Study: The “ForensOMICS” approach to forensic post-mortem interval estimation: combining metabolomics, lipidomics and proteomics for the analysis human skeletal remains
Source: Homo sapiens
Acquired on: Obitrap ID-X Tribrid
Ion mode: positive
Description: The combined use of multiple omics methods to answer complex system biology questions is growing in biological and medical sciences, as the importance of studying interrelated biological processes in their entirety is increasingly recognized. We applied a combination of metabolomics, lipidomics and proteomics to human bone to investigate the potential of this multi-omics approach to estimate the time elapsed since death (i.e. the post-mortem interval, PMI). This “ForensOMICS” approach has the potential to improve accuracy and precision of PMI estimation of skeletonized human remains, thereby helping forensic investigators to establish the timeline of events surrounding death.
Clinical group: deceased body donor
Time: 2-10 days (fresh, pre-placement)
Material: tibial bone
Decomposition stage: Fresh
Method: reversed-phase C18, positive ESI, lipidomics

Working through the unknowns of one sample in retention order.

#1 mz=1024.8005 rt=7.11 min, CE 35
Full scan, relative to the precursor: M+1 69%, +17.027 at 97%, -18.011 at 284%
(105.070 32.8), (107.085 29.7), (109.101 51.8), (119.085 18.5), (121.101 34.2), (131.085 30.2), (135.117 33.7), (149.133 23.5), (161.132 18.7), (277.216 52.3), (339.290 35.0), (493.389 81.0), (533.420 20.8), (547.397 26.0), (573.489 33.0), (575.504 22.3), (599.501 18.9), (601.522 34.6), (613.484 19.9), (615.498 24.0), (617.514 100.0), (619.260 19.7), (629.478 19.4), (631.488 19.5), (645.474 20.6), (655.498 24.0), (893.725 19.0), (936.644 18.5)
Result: Fragments with one fitting formula: 161.132 C12H17+, 149.133 C11H17+, 135.117 C10H15+, 131.085 C10H11+, 119.085 C9H11+, 109.101 C8H13+, 107.085 C8H11+, 105.070 C8H9+. Formula: undetermined. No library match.

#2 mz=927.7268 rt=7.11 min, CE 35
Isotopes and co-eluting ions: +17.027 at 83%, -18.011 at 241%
(95.085 51.5) = C7H11+, (97.101 29.5) = C7H13+, (109.101 35.0) = C8H13+, (121.101 41.2), (133.086 37.5), (133.101 18.1), (135.117 31.3) = C10H15+, (151.112 24.2) = C10H15O+, (177.112 21.1), (261.221 17.2) = C18H29O+, (263.714 17.8), (275.201 19.9) = C18H27O2+, (277.216 30.6) = C18H29O2+, (313.273 37.5) = C19H37O3+, (467.372 22.4) = C28H51O5+, (468.376 30.8) = C35H48+•, (500.289 17.5) = C33H40O4+•, (601.518 37.5) = C39H69O4+, (613.489 24.0), (615.499 25.0) = C39H67O5+, (616.499 23.2), (617.513 17.5) = C39H69O5+, (629.480 23.7) = C39H65O6+, (631.489 17.3) = C39H67O6+, (741.573 17.9), (753.471 45.9), (841.562 100.0), (883.621 37.8)
Result: Tentative composition C57H99O9+.

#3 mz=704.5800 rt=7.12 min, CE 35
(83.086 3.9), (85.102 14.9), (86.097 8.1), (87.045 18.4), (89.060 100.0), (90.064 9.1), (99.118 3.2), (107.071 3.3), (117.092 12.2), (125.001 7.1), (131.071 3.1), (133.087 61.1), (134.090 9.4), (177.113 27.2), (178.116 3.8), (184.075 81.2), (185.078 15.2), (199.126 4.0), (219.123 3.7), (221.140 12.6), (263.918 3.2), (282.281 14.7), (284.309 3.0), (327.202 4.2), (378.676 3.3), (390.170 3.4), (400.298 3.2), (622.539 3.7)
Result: Fragments with one fitting formula: 117.092 C6H13O2+, 89.060 C4H9O2+, 87.045 C4H7O2+, 86.097 C5H12N+, 85.102 C6H13+. Formula: undetermined. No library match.

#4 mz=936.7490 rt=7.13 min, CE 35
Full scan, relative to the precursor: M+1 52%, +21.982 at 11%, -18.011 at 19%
(95.085 75.7) = C7H11+, (105.070 33.0) = C8H9+, (107.085 44.3) = C8H11+, (109.101 60.9) = C8H13+, (119.085 32.2) = C9H11+, (121.101 51.6), (131.086 34.6) = C10H11+, (133.101 67.3), (135.117 47.1) = C10H15+, (147.117 30.1) = C11H15+, (149.132 27.7) = C11H17+, (161.132 30.7) = C12H17+, (261.221 29.7) = C18H29O+, (275.201 46.9) = C18H27O2+, (277.216 70.6) = C18H29O2+, (293.211 43.6) = C18H29O3+, (313.274 50.6) = C19H37O3+, (573.488 65.0) = C37H65O4+, (575.504 41.4) = C37H67O4+, (587.467 31.7) = C37H63O5+, (589.483 100.0) = C37H65O5+, (591.497 59.9) = C37H67O5+, (605.478 38.8) = C37H65O6+, (611.469 62.9), (627.460 30.3), (645.472 37.8), (849.697 74.5), (867.707 65.2)
Result: Tentative composition C55H102NO10+.

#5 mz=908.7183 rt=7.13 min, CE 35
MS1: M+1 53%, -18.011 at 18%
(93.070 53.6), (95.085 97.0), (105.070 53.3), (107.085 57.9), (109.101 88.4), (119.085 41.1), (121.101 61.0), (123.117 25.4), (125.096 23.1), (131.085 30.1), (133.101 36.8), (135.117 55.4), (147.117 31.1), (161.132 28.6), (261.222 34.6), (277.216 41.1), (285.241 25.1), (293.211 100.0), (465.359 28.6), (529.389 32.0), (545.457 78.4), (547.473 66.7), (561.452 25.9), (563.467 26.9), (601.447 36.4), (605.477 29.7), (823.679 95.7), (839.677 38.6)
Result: Fragments with one fitting formula: 161.132 C12H17+, 147.117 C11H15+, 135.117 C10H15+, 131.085 C10H11+, 123.117 C9H15+, 119.085 C9H11+, 109.101 C8H13+, 107.085 C8H11+, 105.070 C8H9+, 95.085 C7H11+, 93.070 C7H9+. Formula: undetermined. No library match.

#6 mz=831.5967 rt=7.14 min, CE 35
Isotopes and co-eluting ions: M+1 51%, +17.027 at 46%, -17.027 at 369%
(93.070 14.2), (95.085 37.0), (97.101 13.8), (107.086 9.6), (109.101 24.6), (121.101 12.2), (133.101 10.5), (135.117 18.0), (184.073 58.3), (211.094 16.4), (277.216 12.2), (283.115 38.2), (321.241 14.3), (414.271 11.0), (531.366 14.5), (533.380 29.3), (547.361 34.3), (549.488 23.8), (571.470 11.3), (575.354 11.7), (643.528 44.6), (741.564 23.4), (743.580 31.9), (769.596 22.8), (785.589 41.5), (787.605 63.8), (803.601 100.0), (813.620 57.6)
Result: Neutral losses: CO to 803.601, CO2 to 787.605, CH2O2 to 785.589. Fragments with one fitting formula: 135.117 C10H15+, 109.101 C8H13+, 107.086 C8H11+, 97.101 C7H13+, 95.085 C7H11+, 93.070 C7H9+. Formula: undetermined. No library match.

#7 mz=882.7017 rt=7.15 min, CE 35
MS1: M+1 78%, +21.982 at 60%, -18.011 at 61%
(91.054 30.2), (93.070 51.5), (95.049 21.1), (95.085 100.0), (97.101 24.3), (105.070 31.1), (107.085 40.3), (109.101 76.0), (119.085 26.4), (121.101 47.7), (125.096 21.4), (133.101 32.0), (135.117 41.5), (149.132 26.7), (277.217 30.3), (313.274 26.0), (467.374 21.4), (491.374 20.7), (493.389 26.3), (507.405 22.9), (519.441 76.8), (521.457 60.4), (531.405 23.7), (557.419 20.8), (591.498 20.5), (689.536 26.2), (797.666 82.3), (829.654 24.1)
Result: Fragments with one fitting formula: 149.132 C11H17+, 135.117 C10H15+, 125.096 C8H13O+, 119.085 C9H11+, 109.101 C8H13+, 107.085 C8H11+, 105.070 C8H9+, 97.101 C7H13+, 95.085 C7H11+, 93.070 C7H9+, 91.054 C7H7+. Formula: undetermined. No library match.

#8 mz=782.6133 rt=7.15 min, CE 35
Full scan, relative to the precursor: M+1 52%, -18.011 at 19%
(93.070 13.1) = C7H9+, (95.085 35.2) = C7H11+, (109.101 43.4) = C8H13+, (121.101 16.3), (135.117 19.4) = C10H15+, (155.107 12.1) = C9H15O2+, (163.111 14.4) = C11H15O+, (227.128 16.0) = C12H19O4+, (263.237 13.4) = C18H31O+, (265.143 15.9) = C15H21O4+, (283.154 18.3) = C15H23O5+, (313.274 12.1) = C19H37O3+, (339.289 11.8) = C21H39O3+, (465.321 10.9) = C27H45O6+, (465.358 11.2) = C28H49O5+, (467.374 100.0) = C28H51O5+, (483.332 19.1) = C27H47O7+, (491.337 17.7), (491.374 76.6) = C30H51O5+, (509.348 16.9) = C29H49O7+, (511.363 45.9) = C29H51O7+, (521.457 52.0) = C33H61O4+, (537.379 10.7) = C31H53O7+, (539.395 20.3) = C31H55O7+, (547.473 21.5) = C35H63O4+, (565.410 13.0) = C33H57O7+, (575.504 40.3) = C37H67O4+, (729.568 10.9) = C45H77O7+ (2 H2O + NH3 lost)
Result: Tentative composition C45H84NO9+.

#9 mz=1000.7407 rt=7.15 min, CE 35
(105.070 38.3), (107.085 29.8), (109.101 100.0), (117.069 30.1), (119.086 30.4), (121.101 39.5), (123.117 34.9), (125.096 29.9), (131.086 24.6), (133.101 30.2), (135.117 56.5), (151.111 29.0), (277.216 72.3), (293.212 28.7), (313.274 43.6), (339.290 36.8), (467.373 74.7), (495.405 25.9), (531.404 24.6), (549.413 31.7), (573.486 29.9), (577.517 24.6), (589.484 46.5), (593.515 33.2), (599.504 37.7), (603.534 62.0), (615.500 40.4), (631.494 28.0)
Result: Fragments with one fitting formula: 135.117 C10H15+, 131.086 C10H11+, 123.117 C9H15+, 119.086 C9H11+, 117.069 C9H9+, 109.101 C8H13+, 107.085 C8H11+, 105.070 C8H9+. Formula: undetermined. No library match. The spectrum may be mixed.

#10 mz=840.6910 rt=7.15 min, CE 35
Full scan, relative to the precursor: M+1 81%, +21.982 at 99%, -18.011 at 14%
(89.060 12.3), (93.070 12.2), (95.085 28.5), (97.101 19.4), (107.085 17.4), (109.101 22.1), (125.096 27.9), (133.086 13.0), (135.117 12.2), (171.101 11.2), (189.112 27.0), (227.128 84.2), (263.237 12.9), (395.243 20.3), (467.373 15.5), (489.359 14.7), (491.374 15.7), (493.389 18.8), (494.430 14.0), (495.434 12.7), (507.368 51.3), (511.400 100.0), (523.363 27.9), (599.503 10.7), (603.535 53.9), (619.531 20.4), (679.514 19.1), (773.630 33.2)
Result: Fragments with one fitting formula: 135.117 C10H15+, 125.096 C8H13O+, 109.101 C8H13+, 107.085 C8H11+, 97.101 C7H13+, 95.085 C7H11+, 93.070 C7H9+, 89.060 C4H9O2+. Formula: undetermined. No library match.

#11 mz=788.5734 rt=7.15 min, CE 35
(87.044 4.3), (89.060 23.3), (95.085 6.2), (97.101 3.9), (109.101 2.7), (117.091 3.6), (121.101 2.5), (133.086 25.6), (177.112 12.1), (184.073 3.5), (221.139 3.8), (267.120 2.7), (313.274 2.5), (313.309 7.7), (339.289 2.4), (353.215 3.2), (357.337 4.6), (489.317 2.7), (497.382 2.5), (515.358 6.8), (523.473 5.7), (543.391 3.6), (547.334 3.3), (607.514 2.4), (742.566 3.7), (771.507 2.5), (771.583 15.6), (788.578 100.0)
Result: Neutral losses: CH2O2 to 742.566. Fragments with one fitting formula: 109.101 C8H13+, 97.101 C7H13+, 95.085 C7H11+, 89.060 C4H9O2+, 87.044 C4H7O2+. Formula: undetermined. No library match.

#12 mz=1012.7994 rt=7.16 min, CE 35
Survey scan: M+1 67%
(105.070 45.5) = C8H9+, (107.085 28.0) = C8H11+, (109.101 78.9) = C8H13+, (119.085 36.4) = C9H11+, (121.101 31.4), (133.101 36.6), (135.117 37.2) = C10H15+, (139.112 28.2) = C9H15O+, (147.117 33.4) = C11H15+, (149.132 33.5) = C11H17+, (151.112 42.3) = C10H15O+, (261.221 41.2) = C18H29O+, (277.216 98.2) = C18H29O2+, (293.211 42.4) = C18H29O3+, (313.274 47.0) = C19H37O3+, (467.374 100.0) = C28H51O5+, (487.343 34.7) = C30H47O5+, (505.353 29.5) = C30H49O6+, (507.405 62.7) = C31H55O5+, (573.487 75.7) = C37H65O4+, (589.483 88.8) = C37H65O5+, (611.465 51.4), (615.499 27.4), (627.460 35.2), (743.580 51.7), (753.601 67.5), (849.697 55.6) = C55H93O6+ (C3H17NO6 lost), (867.706 66.8) = C55H95O7+ (C3H15NO5 lost)
Result: Tentative composition C58H110NO12+. This scan alone may not settle the call.

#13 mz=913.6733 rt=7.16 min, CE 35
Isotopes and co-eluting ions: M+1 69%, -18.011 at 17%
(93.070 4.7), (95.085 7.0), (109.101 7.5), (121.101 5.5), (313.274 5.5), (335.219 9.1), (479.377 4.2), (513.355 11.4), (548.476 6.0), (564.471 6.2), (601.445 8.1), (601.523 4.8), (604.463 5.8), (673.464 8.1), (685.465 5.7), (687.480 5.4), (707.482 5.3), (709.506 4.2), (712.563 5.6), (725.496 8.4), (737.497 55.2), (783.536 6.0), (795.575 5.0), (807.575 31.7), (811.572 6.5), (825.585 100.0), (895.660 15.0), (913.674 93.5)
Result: Neutral losses: H2O to 895.660. Fragments with one fitting formula: 109.101 C8H13+, 95.085 C7H11+. Formula: undetermined. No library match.

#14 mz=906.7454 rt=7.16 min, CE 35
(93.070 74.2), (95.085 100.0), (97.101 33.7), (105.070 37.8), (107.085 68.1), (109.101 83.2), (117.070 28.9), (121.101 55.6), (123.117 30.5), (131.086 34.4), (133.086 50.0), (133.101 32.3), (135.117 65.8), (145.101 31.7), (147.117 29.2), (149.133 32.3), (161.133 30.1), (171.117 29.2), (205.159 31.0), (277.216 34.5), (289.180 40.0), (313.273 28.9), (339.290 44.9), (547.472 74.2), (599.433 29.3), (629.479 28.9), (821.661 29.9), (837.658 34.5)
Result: Fragments with one fitting formula: 171.117 C13H15+, 161.133 C12H17+, 149.133 C11H17+, 147.117 C11H15+, 145.101 C11H13+, 135.117 C10H15+, 131.086 C10H11+, 123.117 C9H15+, 117.070 C9H9+, 109.101 C8H13+, 107.085 C8H11+, 105.070 C8H9+, 97.101 C7H13+, 95.085 C7H11+, 93.070 C7H9+. Formula: undetermined. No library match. The spectrum may be mixed.

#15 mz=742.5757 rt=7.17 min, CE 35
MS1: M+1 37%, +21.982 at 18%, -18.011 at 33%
(86.096 5.2) = C5H12N+, (125.000 5.7) = C2H6O4P+, (184.073 100.0) = C5H15NO4P+, (742.576 14.8) = precursor
Result: Probably PC O-34:3, C42H80NO7P, as [M+H]+.
